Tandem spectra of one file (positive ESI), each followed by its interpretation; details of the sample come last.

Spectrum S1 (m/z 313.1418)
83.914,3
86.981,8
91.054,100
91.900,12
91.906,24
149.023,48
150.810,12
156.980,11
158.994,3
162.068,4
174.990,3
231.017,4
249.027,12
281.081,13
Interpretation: [M+H]+ of C19H20O4; probably Benzyl butyl phthalate, CCCCOC(=O)c1ccccc1C(=O)OCc1ccccc1 or a near isomer. Likely class: Benzene and substituted derivatives. A better scan would help confirm this. Confidence 0.75. Eluted at 8.5 min.
Ranked candidates for C19H20O4 [M+H]+: Benzyl butyl phthalate, CCCCOC(=O)c1ccccc1C(=O)OCc1ccccc1, p=0.40; 4-O-benzyl 1-O-butyl benzene-1,4-dicarboxylate, CCCCOC(=O)c1ccc(C(=O)OCc2ccccc2)cc1, p=0.03; none of these, p=0.57

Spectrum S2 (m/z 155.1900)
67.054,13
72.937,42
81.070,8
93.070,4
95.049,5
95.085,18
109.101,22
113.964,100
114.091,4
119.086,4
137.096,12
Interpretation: Unknown. Eluted at 8.5 min.

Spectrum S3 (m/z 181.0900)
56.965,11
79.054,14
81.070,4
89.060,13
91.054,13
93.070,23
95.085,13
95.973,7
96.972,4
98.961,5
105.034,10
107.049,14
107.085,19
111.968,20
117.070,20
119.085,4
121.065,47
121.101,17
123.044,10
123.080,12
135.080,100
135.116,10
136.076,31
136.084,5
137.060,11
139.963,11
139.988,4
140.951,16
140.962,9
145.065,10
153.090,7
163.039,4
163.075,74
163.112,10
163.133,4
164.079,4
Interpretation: Small ions: 121.101 C9H13+, 107.085 C8H11+, 89.060 C4H9O2+. Eluted at 8.5 min.

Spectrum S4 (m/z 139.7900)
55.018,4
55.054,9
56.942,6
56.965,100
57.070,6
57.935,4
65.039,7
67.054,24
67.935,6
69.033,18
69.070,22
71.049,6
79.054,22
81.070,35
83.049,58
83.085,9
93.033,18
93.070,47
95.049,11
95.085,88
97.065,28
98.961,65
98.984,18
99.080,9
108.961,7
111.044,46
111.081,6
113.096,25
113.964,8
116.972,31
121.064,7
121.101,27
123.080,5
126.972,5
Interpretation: No annotation. Eluted at 8.6 min.

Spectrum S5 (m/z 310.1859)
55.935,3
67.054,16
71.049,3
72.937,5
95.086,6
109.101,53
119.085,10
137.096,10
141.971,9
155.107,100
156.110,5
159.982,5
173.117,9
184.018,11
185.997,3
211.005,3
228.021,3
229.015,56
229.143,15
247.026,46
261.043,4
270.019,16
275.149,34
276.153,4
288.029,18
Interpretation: Mass differences fit H2O + NH3 to 275.149. Best ion formula, uncertain: C13H28NO7+. Confidence 0.54. Eluted at 8.5 min.

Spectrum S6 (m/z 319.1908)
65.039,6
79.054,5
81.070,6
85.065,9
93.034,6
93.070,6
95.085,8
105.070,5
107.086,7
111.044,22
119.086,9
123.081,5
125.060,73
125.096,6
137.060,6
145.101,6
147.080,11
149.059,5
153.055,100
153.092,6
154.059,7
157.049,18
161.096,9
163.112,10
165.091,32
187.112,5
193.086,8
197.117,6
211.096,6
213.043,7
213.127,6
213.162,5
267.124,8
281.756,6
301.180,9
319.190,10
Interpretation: Main product ions: 165.091 C10H13O2+, 153.055 C8H9O3+, 125.060 C7H9O2+. Best ion formula, uncertain: C19H27O4+. Confidence 0.81. Eluted at 8.6 min.

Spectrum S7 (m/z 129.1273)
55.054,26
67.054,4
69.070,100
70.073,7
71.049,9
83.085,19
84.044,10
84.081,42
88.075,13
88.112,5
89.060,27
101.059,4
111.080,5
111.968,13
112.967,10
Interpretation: Mass differences fit C2H6O to 83.085. Small ions: 84.081 C5H10N+, 69.070 C5H9+, 55.054 C4H7+. Possible markers: 84.081 (lysine or pipecolate immonium). Eluted at 8.7 min.

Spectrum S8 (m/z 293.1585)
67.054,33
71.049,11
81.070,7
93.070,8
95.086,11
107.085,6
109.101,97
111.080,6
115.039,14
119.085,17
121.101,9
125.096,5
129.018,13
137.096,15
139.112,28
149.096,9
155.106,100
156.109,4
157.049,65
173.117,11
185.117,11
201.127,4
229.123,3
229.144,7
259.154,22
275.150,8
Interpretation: Best ion formula, uncertain: C13H25O7+. Confidence 0.69. Eluted at 8.5 min.
Ranked candidates for C13H24O7 [M+H]+: CC1C(O)CC(C(=O)O)(C(C)C)OC1C(O)C(O)CO, p=0.08; CC1C(O)CC(OC=O)(C(C)C)OC1C(O)C(O)CO, p=0.03; none of these, p=0.89

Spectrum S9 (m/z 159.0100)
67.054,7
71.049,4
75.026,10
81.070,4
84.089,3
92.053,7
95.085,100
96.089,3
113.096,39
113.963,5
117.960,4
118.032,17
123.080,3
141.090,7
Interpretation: Small ions: 67.054 C5H7+. Eluted at 8.5 min.

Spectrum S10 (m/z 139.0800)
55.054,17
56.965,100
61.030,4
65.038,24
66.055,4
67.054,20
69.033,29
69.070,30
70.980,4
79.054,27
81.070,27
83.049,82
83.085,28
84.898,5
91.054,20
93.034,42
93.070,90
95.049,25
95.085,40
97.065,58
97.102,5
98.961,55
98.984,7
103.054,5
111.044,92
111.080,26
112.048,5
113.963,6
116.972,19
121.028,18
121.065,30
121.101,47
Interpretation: Unknown. Eluted at 8.5 min.

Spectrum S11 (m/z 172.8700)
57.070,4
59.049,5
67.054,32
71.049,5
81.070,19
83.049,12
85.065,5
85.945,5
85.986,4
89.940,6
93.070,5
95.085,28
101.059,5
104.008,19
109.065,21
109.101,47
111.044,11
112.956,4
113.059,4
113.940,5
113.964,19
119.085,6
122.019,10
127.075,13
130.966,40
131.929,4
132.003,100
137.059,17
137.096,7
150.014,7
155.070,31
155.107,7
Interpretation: Not annotated. Eluted at 8.5 min.

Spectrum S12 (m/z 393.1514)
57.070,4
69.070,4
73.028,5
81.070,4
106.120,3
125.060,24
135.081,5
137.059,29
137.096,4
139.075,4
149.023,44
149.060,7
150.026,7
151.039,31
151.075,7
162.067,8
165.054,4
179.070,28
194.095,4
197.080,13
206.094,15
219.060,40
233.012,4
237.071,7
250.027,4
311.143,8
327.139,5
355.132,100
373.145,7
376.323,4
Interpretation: Small ions: 151.075 C9H11O2+, 125.060 C7H9O2+. Eluted at 8.4 min.

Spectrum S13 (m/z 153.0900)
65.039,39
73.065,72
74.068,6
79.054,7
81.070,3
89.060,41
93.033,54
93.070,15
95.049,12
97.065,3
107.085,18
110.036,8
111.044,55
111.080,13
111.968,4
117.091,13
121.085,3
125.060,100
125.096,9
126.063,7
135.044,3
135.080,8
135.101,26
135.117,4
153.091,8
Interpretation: Mass differences fit C2H4 to 125.060, C3H6 to 111.044, CH2O2 to 107.085, C2H4O2 to 93.070. Peaks explained: 125.060 C7H9O2+, 73.065 C4H9O+. C9H13O2+; most likely C9H12O2 as [M+H]+. No structure assigned. Confidence 0.74. Eluted at 8.6 min.

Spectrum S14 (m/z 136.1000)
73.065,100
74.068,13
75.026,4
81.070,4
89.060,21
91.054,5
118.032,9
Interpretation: Unassigned. Eluted at 8.6 min.

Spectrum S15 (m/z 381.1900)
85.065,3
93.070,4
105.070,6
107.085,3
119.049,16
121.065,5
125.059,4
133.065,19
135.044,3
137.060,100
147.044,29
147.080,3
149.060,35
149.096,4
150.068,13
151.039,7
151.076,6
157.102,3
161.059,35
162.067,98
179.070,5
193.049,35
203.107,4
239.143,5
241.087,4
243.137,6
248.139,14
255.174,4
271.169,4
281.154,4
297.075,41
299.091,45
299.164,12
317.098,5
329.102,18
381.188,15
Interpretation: Main product ions: 193.049 C10H9O4+, 161.059 C10H9O2+, 149.060 C9H9O2+, 137.060 C8H9O2+. Best ion formula, uncertain: C20H29O7+. Confidence 0.81. Eluted at 8.5 min.

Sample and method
Listed for the study as a whole: Bacteria, Fungi
Mass spectrometer: Q Exactive Plus
Extract: 50% methanol soak
Material: wood shavings extract
Method: reverse phase LC-MS/MS, Q Exactive Plus
Title: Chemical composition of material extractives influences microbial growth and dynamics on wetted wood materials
